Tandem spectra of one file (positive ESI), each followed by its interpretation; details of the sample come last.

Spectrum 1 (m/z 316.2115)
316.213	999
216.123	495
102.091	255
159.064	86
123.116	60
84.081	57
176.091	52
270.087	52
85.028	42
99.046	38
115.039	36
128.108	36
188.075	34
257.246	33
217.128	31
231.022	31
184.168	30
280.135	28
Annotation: Ion C16H30NO5+, likely [M+H]+ of C16H29NO5; structure open. tR 2.4 min.
Ranked candidates for C16H29NO5 [M+H]+: COC(=O)CCC(=O)OCCN1C(C)(C)CC(O)CC1(C)C, p=0.48 | C=C(CC(=O)OC)OOCCN1C(C)(C)CC(O)CC1(C)C, p=0.12 | not listed, p=0.40
Peak formulas, by exact mass: m/z 316.213 C16H30NO5+ precursor | m/z 216.123 C10H18NO4+ (C6H12O lost) | m/z 176.091 C7H14NO4+ (C9H16O lost) | m/z 159.064 C7H11O4+ (C9H19NO lost) | m/z 128.108 C7H14NO+ (C9H16O4 lost) | m/z 123.116 C9H15+ (C7H15NO5 lost) | m/z 115.039 C5H7O3+ | m/z 102.091 C5H12NO+ | m/z 85.028 C4H5O2+ | m/z 84.081 C5H10N+

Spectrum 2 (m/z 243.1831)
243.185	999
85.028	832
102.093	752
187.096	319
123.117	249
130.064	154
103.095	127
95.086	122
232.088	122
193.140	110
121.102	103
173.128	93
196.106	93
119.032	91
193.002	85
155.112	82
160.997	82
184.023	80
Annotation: Small ions: 123.117 C9H15+. No confident formula. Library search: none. tR 2.4 min.

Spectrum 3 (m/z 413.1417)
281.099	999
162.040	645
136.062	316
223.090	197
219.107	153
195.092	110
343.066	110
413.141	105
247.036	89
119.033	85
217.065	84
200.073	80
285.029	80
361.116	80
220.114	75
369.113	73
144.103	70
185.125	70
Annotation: Tentatively N6-Threonylcarbamoyladenosine, CC(O)C(NC(=O)Nc1ncnc2c1ncn2C1OC(CO)C(O)C1O)C(=O)O (C15H20N6O8, [M+H]+). Class: Purine nucleosides. tR 2.5 min.
Ranked candidates for C15H20N6O8 [M+H]+: N6-Threonylcarbamoyladenosine, CC(O)C(NC(=O)Nc1ncnc2c1ncn2C1OC(CO)C(O)C1O)C(=O)O, p=0.52 | CC(O)C(NC(=O)Nc1ncnc2c1ncn2C1(O)COC(CO)C1O)C(=O)O, p=0.06 | CC(O)C(NC(=O)Nc1ncnc2c1ncn2C1(CO)OCC(O)C1O)C(=O)O, p=0.06 | not listed, p=0.36
Peak formulas, by exact mass: m/z 413.141 C15H21N6O8+ precursor | m/z 281.099 C10H13N6O4+ (C5H8O4 lost) | m/z 136.062 C5H6N5+ | m/z 119.033 C4H7O4+

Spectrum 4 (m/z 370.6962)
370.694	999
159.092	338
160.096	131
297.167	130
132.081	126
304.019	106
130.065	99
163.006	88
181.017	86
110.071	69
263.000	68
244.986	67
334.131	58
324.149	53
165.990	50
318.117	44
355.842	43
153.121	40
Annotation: Small ions: 132.081 C9H10N+, 130.065 C9H8N+, 110.071 C5H8N3+. No confident formula. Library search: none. tR 2.5 min.

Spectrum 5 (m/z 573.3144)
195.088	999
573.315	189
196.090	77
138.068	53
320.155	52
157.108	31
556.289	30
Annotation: Tentatively NC(N)=NCCCC(N)C(=O)N1CCCC1C(=O)N1CCCC1C(=O)NCC(=O)NC(Cc1ccccc1)C(=O)O or a related isomer (C27H40N8O6, [M+H]+). This scan alone may not settle the call. tR 2.5 min.
Ranked candidates for C27H40N8O6 [M+H]+: NC(N)=NCCCC(N)C(=O)N1CCCC1C(=O)N1CCCC1C(=O)NCC(=O)NC(Cc1ccccc1)C(=O)O, p=0.65 | not listed, p=0.35
Peak formulas, by exact mass: m/z 573.315 C27H41N8O6+ precursor | m/z 320.155 C11H22N5O6+ | m/z 195.088 C8H11N4O2+

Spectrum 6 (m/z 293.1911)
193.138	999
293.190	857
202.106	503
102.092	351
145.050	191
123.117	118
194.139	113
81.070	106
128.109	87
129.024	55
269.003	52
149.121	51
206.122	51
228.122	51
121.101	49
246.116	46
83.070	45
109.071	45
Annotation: Small ions: 123.117 C9H15+, 102.092 C5H12NO+, 81.070 C6H9+. No confident formula. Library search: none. tR 2.6 min.

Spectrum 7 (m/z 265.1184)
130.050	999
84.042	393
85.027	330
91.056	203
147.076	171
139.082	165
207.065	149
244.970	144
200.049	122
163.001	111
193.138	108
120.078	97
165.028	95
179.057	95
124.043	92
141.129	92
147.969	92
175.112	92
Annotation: Tentatively Phenylacetylglutamine, NC(=O)CCC(NC(=O)Cc1ccccc1)C(=O)O (C13H16N2O4, [M+H]+). tR 2.6 min.

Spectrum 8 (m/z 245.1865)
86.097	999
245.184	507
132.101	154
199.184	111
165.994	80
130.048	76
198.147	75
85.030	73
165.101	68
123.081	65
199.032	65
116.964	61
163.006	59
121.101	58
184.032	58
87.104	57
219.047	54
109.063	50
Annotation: Ion C12H25N2O3+, likely [M+H]+ of C12H24N2O3; structure open. Class: Carboxylic acids and derivatives. tR 2.6 min.
Ranked candidates for C12H24N2O3 [M+H]+: Leucylleucine, CC(C)CC(N)C(=O)NC(CC(C)C)C(=O)O, p=0.12 | H-Leu-Ile-OH, CCC(C)C(NC(=O)C(N)CC(C)C)C(=O)O, p=0.07 | not listed, p=0.81
Peak formulas, by exact mass: m/z 245.184 C12H25N2O3+ precursor | m/z 165.101 C9H13N2O+ (C3H12O2 lost) | m/z 132.101 C6H14NO2+ (C6H11NO lost) | m/z 123.081 C8H11O+ (C4H14N2O2 lost) | m/z 121.101 C9H13+ (C3H12N2O3 lost) | m/z 86.097 C5H12N+ (C7H13NO3 lost)

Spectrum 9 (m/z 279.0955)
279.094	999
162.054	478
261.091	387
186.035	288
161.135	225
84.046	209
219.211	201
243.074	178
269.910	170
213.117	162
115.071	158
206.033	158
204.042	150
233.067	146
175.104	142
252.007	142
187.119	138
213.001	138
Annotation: Mass differences fit 2 H2O to 243.074. No confident formula. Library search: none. tR 2.7 min.

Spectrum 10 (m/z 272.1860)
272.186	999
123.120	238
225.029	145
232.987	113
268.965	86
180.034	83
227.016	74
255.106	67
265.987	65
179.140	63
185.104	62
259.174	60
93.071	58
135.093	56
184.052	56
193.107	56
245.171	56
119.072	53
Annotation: Best ion formula, uncertain: C14H26NO4+. This scan alone may not settle the call. tR 2.7 min.

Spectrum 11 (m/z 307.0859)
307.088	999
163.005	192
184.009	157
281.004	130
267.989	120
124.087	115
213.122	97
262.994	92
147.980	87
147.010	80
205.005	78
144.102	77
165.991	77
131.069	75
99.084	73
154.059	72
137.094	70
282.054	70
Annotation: Small ions: 124.087 C6H10N3+. No confident formula. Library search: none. tR 2.7 min.

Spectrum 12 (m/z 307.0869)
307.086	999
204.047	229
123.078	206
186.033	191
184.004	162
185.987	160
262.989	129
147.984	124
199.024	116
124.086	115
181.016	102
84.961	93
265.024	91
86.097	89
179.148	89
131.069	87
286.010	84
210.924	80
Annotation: Ion formula C13H15N4O3S+; adduct and structure open. This scan alone may not settle the call. tR 2.7 min.

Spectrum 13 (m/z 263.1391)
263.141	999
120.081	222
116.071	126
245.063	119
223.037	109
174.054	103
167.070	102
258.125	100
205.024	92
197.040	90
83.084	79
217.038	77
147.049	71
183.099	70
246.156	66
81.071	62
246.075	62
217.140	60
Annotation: Small ions: 120.081 C8H10N+, 116.071 C5H10NO2+. No confident formula. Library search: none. tR 2.7 min.

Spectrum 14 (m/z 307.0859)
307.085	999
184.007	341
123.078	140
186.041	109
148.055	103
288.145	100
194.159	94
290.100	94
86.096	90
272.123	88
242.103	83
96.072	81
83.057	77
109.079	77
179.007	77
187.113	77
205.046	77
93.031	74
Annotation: Ion formula C13H15N4O3S+; adduct and structure open. This scan alone may not settle the call. tR 2.7 min.

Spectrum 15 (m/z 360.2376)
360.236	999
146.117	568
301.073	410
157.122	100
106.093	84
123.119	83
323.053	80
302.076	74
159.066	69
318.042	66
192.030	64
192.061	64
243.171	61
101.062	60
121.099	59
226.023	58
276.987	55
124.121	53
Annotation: Small ions: 159.066 C8H7N4+, 157.122 C9H17O2+, 146.117 C7H16NO2+. No confident formula. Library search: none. tR 2.8 min.

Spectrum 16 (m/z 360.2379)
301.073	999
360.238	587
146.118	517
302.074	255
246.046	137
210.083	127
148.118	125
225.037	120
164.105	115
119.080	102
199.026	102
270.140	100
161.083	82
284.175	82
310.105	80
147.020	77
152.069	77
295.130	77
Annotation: Small ions: 146.118 C7H16NO2+. No confident formula. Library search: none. tR 2.8 min.

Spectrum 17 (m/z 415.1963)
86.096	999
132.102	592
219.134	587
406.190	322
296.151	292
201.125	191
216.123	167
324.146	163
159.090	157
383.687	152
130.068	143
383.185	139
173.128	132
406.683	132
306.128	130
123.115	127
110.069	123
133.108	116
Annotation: Small ions: 173.128 C8H17N2O2+, 132.102 C6H14NO2+, 86.096 C5H12N+. No confident formula. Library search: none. tR 2.8 min.

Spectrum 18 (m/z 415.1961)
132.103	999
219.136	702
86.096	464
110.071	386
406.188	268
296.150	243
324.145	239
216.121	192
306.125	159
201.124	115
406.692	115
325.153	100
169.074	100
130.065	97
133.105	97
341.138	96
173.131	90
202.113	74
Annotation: Small ions: 130.065 C9H8N+, 110.071 C5H8N3+, 86.096 C5H12N+. No confident formula. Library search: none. tR 2.9 min.

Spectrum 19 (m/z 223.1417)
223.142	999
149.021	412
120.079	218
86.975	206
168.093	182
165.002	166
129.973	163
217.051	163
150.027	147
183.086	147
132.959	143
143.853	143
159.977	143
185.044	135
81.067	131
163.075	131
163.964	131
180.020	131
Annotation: Best ion formula, uncertain: C10H20N2NaO2+. Another ion of the same compound would help confirm this. Much of the strong signal is not assigned to this ion. tR 2.9 min.

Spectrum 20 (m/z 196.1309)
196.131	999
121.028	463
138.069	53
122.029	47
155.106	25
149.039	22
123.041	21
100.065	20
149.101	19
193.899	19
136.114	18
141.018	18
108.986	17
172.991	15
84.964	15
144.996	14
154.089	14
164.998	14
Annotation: Ion formula C9H19NNaO2+; adduct and structure open. Another ion of the same compound would help confirm this. tR 2.9 min.

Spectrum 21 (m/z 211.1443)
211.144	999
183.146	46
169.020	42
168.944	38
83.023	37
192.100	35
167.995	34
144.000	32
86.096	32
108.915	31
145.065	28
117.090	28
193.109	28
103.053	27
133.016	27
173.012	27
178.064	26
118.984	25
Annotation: Best ion formula, uncertain: C11H19N2O2+. tR 2.9 min.

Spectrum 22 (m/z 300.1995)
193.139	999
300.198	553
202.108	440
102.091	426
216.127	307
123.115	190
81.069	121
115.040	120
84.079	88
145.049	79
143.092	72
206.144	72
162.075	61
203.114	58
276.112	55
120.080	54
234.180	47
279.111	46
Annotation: Small ions: 102.091 C5H12NO+, 81.069 C6H9+. No confident formula. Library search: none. tR 2.9 min.

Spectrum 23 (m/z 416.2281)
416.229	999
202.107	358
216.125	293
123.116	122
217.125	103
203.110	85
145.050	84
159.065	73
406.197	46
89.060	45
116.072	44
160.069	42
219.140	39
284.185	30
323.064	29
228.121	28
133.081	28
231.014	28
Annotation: Small ions: 159.065 C7H11O4+, 89.060 C4H9O2+. No confident formula. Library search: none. tR 2.9 min.

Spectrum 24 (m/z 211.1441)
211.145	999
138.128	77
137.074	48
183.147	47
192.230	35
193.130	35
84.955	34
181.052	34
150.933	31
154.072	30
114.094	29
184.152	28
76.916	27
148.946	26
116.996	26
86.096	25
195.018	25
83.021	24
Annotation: Tentatively Cyclo(proline-leucine), CC(C)CC1NC(=O)C2CCCN2C1=O or a related isomer (C11H18N2O2, [M+H]+). tR 2.9 min.

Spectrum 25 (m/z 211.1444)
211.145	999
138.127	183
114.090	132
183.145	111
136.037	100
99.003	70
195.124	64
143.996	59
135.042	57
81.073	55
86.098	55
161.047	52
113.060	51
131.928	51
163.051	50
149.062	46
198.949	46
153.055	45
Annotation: Tentatively Cyclo(proline-leucine), CC(C)CC1NC(=O)C2CCCN2C1=O or a related isomer (C11H18N2O2, [M+H]+). tR 2.9 min.

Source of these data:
Organism or sample type: Homo sapiens
MS platform: maXis 4G
Preparation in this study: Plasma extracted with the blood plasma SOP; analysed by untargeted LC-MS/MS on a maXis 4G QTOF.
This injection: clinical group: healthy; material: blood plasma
Dataset: Nobel twin study blood plasma
Repository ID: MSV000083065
